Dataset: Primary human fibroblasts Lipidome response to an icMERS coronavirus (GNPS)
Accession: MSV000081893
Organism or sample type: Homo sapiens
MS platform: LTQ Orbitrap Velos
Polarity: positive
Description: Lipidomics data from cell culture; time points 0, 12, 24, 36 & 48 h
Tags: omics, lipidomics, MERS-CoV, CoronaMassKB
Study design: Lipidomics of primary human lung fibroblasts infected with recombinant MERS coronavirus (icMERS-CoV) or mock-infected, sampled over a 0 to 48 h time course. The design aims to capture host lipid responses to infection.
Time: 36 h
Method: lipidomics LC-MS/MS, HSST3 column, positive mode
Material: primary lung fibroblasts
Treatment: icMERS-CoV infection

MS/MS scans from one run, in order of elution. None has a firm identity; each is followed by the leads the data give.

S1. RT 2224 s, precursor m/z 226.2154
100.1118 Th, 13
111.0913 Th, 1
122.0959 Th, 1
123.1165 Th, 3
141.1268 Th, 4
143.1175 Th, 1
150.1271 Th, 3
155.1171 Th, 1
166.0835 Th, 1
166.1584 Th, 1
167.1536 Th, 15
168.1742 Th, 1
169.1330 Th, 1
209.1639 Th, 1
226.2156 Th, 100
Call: Best ion formula, uncertain: C14H28NO+. The call may need more than this one scan. (p = 0.67).
Assigned peaks: 226.2156 = precursor; 168.1742 = C11H22N+ (loss of C3H6O); 166.1584 = C11H20N+ (loss of C3H8O); 141.1268 = C9H17O+ (loss of C5H11N); 123.1165 = C9H15+ (loss of C5H13NO); 122.0959 = C8H12N+ (loss of C6H16O); 100.1118 = C6H14N+ (loss of C8H14O)

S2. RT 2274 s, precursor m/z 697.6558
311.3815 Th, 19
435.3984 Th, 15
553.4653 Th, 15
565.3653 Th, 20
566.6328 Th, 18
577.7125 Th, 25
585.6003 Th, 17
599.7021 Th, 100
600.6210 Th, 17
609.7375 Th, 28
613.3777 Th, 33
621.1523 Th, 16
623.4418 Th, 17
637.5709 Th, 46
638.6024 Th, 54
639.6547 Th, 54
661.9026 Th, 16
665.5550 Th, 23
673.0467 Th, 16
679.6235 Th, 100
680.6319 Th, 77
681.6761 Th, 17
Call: Best ion formula, uncertain: C44H86N2NaO2+. This ion alone may not settle the call.

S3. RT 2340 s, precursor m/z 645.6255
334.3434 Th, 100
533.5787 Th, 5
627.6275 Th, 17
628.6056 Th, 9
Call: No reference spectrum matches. Formula candidates: C42H81N2O2+ (40% of fragment height).

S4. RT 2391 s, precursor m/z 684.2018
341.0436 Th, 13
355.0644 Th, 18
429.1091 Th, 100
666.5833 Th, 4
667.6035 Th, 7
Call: Reads as siloxane background ion. This scan alone may not settle the call. (p = 0.93)

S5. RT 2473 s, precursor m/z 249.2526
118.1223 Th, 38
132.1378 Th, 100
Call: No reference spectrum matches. No formula scored well. Small ions: 132.1378 C7H18NO+, 118.1223 C6H16NO+.

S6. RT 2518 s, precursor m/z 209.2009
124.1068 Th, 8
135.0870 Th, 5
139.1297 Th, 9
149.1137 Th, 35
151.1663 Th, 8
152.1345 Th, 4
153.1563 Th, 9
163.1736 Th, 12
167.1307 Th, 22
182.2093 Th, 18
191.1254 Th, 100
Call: Ion formula C13H25N2+; adduct and structure open. This scan alone may not settle the call. Some main peaks are unassigned, so the spectrum may be mixed.

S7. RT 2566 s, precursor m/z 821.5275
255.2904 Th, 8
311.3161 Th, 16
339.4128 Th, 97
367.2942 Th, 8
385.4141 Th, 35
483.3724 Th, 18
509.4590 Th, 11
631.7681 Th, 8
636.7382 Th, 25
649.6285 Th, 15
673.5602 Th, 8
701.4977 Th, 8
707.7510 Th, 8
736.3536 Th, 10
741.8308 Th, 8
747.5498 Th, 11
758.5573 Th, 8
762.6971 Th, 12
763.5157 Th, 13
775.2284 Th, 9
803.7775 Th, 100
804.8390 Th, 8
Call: Best ion formula, uncertain: C46H78O10P+. This scan alone may not settle the call. Some main peaks are unassigned, so the spectrum may be mixed.

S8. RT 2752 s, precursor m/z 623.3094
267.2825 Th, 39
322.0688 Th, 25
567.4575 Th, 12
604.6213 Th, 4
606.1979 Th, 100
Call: Best ion formula, uncertain: C38H43N2O6+. Some main peaks are unassigned, so the spectrum may be mixed.

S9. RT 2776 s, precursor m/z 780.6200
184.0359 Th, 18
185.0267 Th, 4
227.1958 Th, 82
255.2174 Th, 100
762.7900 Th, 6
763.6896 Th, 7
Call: Ion formula C42H86NO11+; adduct and structure open. Class: Glycerolipids. This scan alone may not settle the call. (p = 0.95)

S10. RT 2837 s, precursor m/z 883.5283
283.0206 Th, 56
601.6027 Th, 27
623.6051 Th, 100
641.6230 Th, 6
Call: Best ion formula, uncertain: C45H81NaO13P+. (p = 0.51)

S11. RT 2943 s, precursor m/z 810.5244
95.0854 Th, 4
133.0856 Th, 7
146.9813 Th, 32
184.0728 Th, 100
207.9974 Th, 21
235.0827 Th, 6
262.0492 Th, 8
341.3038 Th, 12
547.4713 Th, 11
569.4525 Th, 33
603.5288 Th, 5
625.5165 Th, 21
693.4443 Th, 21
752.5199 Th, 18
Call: C44H77NO10P+; most likely C44H76NO10P as [M+H]+. No structure assigned. Class: Glycerophospholipids. (p = 0.91).
Assigned peaks: 752.5199 = C42H75NO8P+ (loss of C2H2O2); 693.4443 = C39H66O8P+ (loss of C5H11NO2); 547.4713 = C35H63O4+; 341.3038 = C21H41O3+; 184.0728 = C5H15NO4P+; 95.0854 = C7H11+

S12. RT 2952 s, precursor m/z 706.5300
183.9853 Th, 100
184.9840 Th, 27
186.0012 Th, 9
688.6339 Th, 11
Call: Ion formula C38H77NO8P+; adduct and structure open. This scan alone may not settle the call. Some main peaks are unassigned, so the spectrum may be mixed.

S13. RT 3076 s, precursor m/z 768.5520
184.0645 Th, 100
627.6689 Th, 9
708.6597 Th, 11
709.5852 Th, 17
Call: A weak lead: PA 40:5, C43H75O8P, [M+NH4]+. (p = 0.61)

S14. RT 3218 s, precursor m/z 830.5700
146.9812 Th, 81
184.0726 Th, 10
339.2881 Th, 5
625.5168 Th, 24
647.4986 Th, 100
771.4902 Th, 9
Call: C46H82NNaO8P+; most likely C46H82NO8P as [M+Na]+. No structure assigned. (p = 0.78).
Assigned peaks: 771.4902 = C43H73NaO8P+ (loss of C3H9N); 146.9812 = C2H5NaO4P+

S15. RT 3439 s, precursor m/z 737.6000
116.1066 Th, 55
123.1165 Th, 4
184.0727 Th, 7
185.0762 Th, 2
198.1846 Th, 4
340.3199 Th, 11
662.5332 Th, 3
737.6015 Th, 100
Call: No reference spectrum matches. Formula candidates: C43H81N2O7+ (97% of fragment height). Small ions: 123.1165 C9H15+.
